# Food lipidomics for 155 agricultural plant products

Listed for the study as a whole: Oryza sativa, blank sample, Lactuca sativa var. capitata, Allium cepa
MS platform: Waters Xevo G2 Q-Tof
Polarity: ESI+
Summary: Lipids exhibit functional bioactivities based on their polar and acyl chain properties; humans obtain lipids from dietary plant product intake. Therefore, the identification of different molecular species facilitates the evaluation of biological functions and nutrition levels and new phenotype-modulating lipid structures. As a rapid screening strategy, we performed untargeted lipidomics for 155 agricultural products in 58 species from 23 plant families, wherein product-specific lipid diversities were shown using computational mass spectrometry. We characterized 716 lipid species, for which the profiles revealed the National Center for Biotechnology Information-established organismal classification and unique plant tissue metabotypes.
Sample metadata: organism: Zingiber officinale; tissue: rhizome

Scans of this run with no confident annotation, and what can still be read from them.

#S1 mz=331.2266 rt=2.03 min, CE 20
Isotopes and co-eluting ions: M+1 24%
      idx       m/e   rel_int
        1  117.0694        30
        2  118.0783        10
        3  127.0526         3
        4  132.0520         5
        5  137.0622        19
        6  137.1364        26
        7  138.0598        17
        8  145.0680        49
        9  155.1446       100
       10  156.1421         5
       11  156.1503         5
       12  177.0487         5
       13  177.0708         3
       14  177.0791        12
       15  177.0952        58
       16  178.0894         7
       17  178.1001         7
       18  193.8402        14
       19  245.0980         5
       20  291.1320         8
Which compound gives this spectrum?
Best ion formula, uncertain: C21H31O3+. This scan alone may not settle the call. Some main peaks are unassigned, so the spectrum may be mixed.

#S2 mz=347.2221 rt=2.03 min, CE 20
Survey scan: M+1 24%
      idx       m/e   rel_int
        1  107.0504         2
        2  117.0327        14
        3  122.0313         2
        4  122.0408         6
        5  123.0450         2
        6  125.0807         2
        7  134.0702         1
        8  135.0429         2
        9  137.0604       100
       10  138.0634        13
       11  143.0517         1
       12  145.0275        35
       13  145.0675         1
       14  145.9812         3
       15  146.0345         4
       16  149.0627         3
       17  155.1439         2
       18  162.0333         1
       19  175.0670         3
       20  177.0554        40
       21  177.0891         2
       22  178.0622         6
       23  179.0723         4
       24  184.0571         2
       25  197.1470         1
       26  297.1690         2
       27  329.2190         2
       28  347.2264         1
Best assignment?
Likely [10]-Dehydrogingerdione, CCCCCCCCCC(=O)CC(=O)C=Cc1ccc(O)c(OC)c1 (C21H30O4, [M+H]+). (p = 0.71).
Annotated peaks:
177.0554: C10H9O3+ feruloyl acylium
145.0275: C9H5O2+
137.0604: C8H9O2+
117.0327: C8H5O+
Possible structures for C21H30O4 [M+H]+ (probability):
[10]-Dehydrogingerdione, CCCCCCCCCC(=O)CC(=O)C=Cc1ccc(O)c(OC)c1 0.71
something else 0.29

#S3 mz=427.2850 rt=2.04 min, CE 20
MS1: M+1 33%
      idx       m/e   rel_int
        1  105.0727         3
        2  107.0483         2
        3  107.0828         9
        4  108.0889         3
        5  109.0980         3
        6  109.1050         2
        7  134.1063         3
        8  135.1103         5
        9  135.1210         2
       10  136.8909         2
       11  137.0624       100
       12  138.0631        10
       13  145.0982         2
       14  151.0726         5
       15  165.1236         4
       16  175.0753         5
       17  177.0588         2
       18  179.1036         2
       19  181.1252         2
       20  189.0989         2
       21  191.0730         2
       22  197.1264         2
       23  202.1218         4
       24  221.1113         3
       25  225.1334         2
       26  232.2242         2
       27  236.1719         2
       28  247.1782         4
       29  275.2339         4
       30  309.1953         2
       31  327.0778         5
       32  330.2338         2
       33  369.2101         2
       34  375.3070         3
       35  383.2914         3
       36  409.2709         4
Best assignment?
Best ion formula, uncertain: C27H39O4+. Some main peaks are unassigned, so the spectrum may be mixed.

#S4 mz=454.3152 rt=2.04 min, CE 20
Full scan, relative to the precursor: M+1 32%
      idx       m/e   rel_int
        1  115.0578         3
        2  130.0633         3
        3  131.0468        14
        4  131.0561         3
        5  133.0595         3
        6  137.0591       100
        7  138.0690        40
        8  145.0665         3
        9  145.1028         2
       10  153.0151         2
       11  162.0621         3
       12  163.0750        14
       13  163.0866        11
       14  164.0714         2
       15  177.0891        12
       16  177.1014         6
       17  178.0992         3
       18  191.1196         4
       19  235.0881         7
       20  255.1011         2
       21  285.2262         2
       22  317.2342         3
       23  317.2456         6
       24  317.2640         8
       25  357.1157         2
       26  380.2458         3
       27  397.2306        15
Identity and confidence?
Composition C25H44NO6+; not identified further. This scan alone may not settle the call. (p = 0.97).
Annotated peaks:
317.2456: C21H33O2+ (C4H11NO4 lost)
163.0750: C10H11O2+
137.0591: C8H9O2+

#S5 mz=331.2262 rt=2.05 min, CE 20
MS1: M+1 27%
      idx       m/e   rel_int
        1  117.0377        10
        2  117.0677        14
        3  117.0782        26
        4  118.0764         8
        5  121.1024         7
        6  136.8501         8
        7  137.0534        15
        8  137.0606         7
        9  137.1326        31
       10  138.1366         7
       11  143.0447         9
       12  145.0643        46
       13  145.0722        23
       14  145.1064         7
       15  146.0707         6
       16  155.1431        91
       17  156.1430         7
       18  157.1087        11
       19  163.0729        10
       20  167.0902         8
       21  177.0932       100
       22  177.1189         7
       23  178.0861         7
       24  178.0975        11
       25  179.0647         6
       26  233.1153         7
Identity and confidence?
Best ion formula, uncertain: C21H31O3+. This scan alone may not settle the call. Some main peaks are unassigned, so the spectrum may be mixed.

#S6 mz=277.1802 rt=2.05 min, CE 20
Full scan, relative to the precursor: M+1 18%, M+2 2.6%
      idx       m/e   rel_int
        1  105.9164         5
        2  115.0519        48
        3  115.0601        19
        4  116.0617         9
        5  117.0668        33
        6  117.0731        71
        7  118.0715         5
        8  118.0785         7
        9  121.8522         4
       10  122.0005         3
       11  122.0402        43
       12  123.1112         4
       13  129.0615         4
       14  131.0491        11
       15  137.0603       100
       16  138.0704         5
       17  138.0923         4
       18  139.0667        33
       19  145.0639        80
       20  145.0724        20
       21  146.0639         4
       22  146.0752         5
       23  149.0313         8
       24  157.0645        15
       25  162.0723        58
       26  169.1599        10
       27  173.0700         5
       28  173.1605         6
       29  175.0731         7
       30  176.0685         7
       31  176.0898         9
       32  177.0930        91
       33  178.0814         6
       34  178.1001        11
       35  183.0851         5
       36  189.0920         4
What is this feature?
Composition C17H25O3+; not identified further. Some main peaks are unassigned, so the spectrum may be mixed.

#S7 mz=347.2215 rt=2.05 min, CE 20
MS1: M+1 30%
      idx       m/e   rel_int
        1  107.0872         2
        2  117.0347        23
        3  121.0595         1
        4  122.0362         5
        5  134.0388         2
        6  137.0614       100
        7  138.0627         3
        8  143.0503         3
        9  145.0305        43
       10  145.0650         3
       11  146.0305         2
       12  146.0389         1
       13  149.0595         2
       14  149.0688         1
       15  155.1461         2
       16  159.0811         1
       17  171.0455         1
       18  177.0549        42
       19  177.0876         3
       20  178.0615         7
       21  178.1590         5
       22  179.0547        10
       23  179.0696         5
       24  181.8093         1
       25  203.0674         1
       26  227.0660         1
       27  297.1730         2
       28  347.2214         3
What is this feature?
Composition C21H31O4+; not identified further. This scan alone may not settle the call. Some main peaks are unassigned, so the spectrum may be mixed.

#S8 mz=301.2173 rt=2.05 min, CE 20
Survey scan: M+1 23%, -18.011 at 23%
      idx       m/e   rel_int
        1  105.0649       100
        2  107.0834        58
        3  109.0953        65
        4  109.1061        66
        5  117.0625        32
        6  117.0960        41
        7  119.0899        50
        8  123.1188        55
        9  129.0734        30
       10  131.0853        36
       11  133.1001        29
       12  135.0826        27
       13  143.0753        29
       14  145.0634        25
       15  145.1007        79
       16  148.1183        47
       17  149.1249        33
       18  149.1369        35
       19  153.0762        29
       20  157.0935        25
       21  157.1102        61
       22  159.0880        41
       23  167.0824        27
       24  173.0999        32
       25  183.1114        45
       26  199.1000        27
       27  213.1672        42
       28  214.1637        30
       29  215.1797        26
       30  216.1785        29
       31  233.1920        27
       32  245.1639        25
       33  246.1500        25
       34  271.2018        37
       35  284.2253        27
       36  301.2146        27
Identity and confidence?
Composition C20H29O2+; not identified further. This scan alone may not settle the call. Some main peaks are unassigned, so the spectrum may be mixed.

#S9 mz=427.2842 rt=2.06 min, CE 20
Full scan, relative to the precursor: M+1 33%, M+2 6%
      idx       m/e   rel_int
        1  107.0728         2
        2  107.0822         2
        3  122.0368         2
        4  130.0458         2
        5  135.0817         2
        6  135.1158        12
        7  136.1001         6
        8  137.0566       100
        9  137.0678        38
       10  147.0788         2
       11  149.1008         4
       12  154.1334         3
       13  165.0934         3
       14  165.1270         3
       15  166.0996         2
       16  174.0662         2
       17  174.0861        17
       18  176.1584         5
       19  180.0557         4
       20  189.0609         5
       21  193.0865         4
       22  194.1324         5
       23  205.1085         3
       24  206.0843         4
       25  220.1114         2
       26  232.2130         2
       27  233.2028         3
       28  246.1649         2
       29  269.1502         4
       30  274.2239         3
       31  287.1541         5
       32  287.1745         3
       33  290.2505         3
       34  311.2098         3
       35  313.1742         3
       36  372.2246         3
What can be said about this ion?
Best ion formula, uncertain: C27H39O4+. This scan alone may not settle the call. Some main peaks are unassigned, so the spectrum may be mixed.

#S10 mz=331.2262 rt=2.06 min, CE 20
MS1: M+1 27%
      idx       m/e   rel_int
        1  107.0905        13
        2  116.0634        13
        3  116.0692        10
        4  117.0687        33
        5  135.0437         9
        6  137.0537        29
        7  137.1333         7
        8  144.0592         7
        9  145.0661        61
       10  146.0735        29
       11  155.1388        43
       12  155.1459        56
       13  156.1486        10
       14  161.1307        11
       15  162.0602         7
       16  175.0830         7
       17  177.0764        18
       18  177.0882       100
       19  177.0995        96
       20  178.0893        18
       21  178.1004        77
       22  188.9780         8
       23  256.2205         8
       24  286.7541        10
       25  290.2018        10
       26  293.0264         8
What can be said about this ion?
Best ion formula, uncertain: C21H31O3+. Some main peaks are unassigned, so the spectrum may be mixed.

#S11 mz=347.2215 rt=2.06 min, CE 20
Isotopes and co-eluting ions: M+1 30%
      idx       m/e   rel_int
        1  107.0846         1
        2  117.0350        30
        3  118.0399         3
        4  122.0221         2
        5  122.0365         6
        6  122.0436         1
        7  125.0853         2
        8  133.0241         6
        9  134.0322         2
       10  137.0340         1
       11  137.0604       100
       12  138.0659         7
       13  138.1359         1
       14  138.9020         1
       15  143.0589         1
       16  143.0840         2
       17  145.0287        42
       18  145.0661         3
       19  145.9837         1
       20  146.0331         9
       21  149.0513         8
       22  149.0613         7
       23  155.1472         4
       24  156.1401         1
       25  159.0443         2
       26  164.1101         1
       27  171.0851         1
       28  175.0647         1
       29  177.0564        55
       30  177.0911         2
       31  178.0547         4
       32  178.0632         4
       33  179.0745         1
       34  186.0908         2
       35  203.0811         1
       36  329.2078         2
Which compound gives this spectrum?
Likely [10]-Dehydrogingerdione, CCCCCCCCCC(=O)CC(=O)C=Cc1ccc(O)c(OC)c1 (C21H30O4, [M+H]+). (p = 0.71).
Annotated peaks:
177.0564: C10H9O3+ feruloyl acylium
145.0287: C9H5O2+
137.0604: C8H9O2+
117.0350: C8H5O+
Possible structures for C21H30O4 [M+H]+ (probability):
[10]-Dehydrogingerdione, CCCCCCCCCC(=O)CC(=O)C=Cc1ccc(O)c(OC)c1 0.71
something else 0.29

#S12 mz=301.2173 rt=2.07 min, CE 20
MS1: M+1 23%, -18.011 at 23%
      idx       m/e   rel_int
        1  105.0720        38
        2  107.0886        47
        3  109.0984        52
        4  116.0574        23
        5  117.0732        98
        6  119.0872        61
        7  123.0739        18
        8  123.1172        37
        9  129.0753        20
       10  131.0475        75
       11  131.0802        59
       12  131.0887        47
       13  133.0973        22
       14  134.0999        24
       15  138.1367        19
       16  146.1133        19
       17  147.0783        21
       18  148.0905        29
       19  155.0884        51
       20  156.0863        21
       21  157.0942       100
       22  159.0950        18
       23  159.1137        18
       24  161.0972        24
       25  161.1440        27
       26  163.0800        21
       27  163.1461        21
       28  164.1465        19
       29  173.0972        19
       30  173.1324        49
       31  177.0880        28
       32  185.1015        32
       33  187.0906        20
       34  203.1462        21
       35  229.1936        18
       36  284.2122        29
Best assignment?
Best ion formula, uncertain: C20H29O2+. This scan alone may not settle the call. Some main peaks are unassigned, so the spectrum may be mixed.

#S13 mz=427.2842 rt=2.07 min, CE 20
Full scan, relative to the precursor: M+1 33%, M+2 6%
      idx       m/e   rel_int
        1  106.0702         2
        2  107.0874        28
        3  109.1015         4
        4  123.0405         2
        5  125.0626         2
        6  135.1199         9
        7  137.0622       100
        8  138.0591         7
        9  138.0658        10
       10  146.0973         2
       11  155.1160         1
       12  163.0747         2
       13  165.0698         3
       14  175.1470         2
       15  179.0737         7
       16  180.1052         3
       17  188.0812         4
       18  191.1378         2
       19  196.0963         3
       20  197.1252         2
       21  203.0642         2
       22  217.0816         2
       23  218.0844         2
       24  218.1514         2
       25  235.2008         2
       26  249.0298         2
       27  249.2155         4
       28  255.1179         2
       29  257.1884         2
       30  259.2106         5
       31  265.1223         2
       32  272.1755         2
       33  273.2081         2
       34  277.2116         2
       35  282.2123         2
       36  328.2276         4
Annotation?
Best ion formula, uncertain: C27H39O4+. This scan alone may not settle the call. Some main peaks are unassigned, so the spectrum may be mixed.

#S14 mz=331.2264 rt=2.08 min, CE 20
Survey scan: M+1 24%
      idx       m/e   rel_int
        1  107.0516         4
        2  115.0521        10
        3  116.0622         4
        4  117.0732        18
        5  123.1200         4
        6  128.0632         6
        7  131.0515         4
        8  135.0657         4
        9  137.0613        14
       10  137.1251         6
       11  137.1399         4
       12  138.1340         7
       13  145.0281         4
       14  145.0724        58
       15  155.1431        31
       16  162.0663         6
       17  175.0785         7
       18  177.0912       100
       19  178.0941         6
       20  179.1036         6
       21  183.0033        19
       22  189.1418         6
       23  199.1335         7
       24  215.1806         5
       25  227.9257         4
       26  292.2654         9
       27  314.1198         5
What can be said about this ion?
Best ion formula, uncertain: C21H31O3+. (p = 0.74).
Annotated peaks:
215.1806: C16H23+ (C5H8O3 lost)
199.1335: C11H19O3+ (C10H12 lost)
177.0912: C11H13O2+ (C10H18O lost)
155.1431: C10H19O+ (C11H12O2 lost)
145.0281: C9H5O2+ (C12H26O lost)
137.0613: C8H9O2+ (C13H22O lost)
Possible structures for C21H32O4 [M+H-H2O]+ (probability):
5-hydroxy-1-(4-hydroxy-3-methoxyphenyl)tetradec-8-en-3-one, CCCCCC=CCCC(O)CC(=O)CCc1ccc(O)c(OC)c1 0.10
something else 0.90

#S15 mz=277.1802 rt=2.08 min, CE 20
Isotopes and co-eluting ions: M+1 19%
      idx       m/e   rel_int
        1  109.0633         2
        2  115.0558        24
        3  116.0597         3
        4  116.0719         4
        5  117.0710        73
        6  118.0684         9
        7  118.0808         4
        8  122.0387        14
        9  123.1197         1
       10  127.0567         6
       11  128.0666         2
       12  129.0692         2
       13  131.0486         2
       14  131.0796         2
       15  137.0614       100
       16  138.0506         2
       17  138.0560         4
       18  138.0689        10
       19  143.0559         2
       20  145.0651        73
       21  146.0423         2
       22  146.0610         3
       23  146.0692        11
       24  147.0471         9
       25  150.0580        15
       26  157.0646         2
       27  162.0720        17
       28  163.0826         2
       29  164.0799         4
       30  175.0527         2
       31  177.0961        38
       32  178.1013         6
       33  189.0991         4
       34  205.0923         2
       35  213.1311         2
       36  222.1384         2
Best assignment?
Composition C17H25O3+; not identified further. This scan alone may not settle the call. Some main peaks are unassigned, so the spectrum may be mixed.
